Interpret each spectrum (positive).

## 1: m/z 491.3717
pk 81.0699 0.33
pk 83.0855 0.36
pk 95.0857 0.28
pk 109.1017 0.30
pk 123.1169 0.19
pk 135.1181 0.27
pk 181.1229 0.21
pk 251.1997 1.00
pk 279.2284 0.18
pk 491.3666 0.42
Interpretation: Tentative composition C30H51O5+.
Annotated peaks: 81.0699 C6H9+ | 83.0855 C6H11+ | 95.0857 C7H11+ | 109.1017 C8H13+ | 123.1169 C9H15+ | 181.1229 C11H17O2+ | 251.1997 C16H27O2+ | 491.3666 precursor

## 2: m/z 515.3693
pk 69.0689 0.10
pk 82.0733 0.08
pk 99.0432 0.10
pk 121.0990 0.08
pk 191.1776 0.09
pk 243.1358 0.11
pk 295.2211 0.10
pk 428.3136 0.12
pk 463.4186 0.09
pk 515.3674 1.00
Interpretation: Small ions: 69.0689 C5H9+.

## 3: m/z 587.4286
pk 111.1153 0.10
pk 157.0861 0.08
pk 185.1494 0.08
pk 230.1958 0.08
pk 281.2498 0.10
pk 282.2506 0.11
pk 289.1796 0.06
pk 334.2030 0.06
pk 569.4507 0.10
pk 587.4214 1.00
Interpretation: No annotation.

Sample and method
Species: Homo sapiens
Acquired on: 6545 Q-TOF LC/MS
Study: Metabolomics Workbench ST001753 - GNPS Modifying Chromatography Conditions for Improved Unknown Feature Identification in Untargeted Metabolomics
Tags: GNPS
